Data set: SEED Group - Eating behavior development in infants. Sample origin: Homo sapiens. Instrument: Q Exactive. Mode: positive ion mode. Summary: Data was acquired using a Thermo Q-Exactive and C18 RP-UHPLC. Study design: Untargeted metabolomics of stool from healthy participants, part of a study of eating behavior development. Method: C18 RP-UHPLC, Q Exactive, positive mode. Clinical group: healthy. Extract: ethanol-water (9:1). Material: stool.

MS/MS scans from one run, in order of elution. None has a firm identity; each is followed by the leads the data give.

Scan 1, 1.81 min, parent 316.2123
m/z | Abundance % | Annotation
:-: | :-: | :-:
87.044 | 100 | C4H7O2+
89.060 | 6 | C4H9O2+
116.107 | 33 | C6H14NO+
123.117 | 13 | C9H15+ (C7H15NO5 lost)
131.070 | 6 | C6H11O3+ (C10H19NO2 lost)
149.060 | 16 | C9H9O2+ (C7H21NO3 lost)
175.097 | 24 | C8H15O4+ (C8H15NO lost)
216.123 | 7 | C10H18NO4+ (C6H12O lost)
245.063 | 8 | 
316.212 | 28 | C16H30NO5+ (precursor)
ID: Likely formula C16H29NO5 ([M+H]+, ion C16H30NO5+).
Ranked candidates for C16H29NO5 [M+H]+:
  COC(=O)CCC(=O)OCCN1C(C)(C)CC(O)CC1(C)C 32%
  CC1(C)CC(O)CC(C)(C)N1CCOC(=O)CCCC(=O)O (in silico) 5%
  C=C(CC(=O)OC)OOCCN1C(C)(C)CC(O)CC1(C)C 4%
  something else 59%

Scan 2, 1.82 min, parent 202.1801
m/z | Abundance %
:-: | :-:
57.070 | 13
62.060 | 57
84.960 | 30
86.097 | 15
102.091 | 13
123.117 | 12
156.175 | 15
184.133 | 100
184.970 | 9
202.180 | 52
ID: Likely formula C11H23NO2 ([M+H]+, ion C11H24NO2+).

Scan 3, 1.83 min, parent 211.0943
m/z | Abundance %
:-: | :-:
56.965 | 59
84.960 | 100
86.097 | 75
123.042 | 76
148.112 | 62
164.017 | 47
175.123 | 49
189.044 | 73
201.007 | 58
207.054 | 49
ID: Formula: undetermined. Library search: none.
